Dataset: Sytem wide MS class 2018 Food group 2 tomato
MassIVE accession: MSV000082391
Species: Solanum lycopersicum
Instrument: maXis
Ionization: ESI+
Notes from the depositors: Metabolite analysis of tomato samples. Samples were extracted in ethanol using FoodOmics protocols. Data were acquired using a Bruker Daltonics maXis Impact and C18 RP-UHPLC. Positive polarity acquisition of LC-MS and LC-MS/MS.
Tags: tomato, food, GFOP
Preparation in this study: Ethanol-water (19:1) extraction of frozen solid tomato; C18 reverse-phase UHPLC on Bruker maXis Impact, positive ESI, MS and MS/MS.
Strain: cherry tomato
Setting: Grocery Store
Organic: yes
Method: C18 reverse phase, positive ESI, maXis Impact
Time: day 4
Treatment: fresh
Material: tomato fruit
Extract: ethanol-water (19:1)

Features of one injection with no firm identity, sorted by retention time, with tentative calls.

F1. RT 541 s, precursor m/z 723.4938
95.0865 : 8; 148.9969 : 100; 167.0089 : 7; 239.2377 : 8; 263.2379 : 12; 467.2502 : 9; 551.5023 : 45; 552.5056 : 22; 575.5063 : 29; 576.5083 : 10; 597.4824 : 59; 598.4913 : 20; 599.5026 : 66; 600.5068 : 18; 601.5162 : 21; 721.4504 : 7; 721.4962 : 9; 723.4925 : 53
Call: [M+Na]+ of C39H73O8P; a weak lead is 1-palmitoyl-2-linoleoyl-glycero-3-phosphoethanol, CCCCCC=CCC=CCCCCCCCC(=O)OC(COC(=O)CCCCCCCCCCCCCCC)COP(=O)(O)OCC or something close to it. Class: Glycerophospholipids. Another ion of the same compound would help confirm this. Estimated probability 0.52.
Peak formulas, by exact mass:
723.4925 = C39H73NaO8P+ precursor
601.5162 = C37H70NaO4+
599.5026 = C37H68NaO4+
598.4913 = C37H67NaO4+•
263.2379 = C18H31O+
239.2377 = C16H31O+
148.9969 = C2H7NaO4P+

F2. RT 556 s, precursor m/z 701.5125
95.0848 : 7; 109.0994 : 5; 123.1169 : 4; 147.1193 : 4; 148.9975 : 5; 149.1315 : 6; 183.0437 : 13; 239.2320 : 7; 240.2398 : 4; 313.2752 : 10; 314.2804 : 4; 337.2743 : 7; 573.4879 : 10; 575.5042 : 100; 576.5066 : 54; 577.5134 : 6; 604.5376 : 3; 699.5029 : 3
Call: [M+H]+ of C39H73O8P; a weak lead is 1-palmitoyl-2-linoleoyl-glycero-3-phosphoethanol, CCCCCC=CCC=CCCCCCCCC(=O)OC(COC(=O)CCCCCCCCCCCCCCC)COP(=O)(O)OCC or something close to it. This scan alone may not settle the call. Estimated probability 0.51.
Peak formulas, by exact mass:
575.5042 = C37H67O4+
573.4879 = C37H65O4+
337.2743 = C21H37O3+
183.0437 = C12H7O2+
149.1315 = C11H17+
123.1169 = C9H15+
95.0848 = C7H11+
Chance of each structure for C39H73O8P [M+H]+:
1-palmitoyl-2-linoleoyl-glycero-3-phosphoethanol, CCCCCC=CCC=CCCCCCCCC(=O)OC(COC(=O)CCCCCCCCCCCCCCC)COP(=O)(O)OCC 51%
CCCCCC=CCC=CCCCCCCCC(=O)OCC(COP(=O)(O)OCC)OC(=O)CCCCCCCCCCCCCCC 10%
CCCCCC=CCC=CCCCCCCCC(=O)OC(COC(=O)C(C)CCCCCCCCCCCCC)COP(=O)(O)OCC 3%
none of these 36%

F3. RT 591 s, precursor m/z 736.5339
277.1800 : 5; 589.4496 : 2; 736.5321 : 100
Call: Best ion formula, uncertain: C40H75NNaO9+. This scan alone may not settle the call. Estimated probability 0.73.
Peak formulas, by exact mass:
736.5321 = C40H75NNaO9+ precursor
277.1800 = C17H25O3+

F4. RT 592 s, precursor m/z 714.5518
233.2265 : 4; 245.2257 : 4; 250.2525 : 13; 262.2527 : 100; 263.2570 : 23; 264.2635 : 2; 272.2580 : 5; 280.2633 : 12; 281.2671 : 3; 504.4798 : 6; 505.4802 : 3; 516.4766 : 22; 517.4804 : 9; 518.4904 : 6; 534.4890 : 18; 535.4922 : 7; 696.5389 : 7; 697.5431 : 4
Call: A weak lead: HexCer 34:2;O3, C40H75NO9, [M+H]+. Estimated probability 0.53.
Peak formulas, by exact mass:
696.5389 = C40H74NO8+ (loss of H2O)
534.4890 = C34H64NO3+
516.4766 = C34H62NO2+
280.2633 = C18H34NO+
272.2580 = C16H34NO2+
262.2527 = C18H32N+
250.2525 = C17H32N+
233.2265 = C17H29+

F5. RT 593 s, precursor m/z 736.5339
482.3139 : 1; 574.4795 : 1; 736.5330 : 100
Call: The ion is C40H75NNaO9+. Another ion of the same compound would help confirm this.

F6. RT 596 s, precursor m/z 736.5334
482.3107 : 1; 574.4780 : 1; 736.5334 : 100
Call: Best ion formula, uncertain: C40H75NNaO9+. Estimated probability 0.74.
Peak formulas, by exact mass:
736.5334 = C40H75NNaO9+ precursor
574.4780 = C34H65NNaO4+
482.3107 = C26H44NO7+

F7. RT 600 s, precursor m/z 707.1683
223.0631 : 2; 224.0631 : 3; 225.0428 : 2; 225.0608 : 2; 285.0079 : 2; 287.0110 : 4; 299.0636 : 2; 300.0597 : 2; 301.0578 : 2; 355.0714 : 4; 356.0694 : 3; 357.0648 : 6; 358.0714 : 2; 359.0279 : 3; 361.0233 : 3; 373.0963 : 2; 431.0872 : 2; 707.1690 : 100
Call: Reads as siloxane background ion. This scan alone may not settle the call. Estimated probability 0.93.

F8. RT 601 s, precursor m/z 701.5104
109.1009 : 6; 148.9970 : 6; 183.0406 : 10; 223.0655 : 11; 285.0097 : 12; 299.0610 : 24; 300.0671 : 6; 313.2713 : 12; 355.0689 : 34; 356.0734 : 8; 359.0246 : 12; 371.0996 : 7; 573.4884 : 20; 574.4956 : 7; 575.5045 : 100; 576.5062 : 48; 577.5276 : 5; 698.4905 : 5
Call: [M+H]+ of C39H73O8P; a weak lead is CCCCCC=CCC=CCCCCCCCC(=O)OCC(COP(=O)(O)OCC)OC(=O)CCCCCCCCCCCCCCC or something close to it.
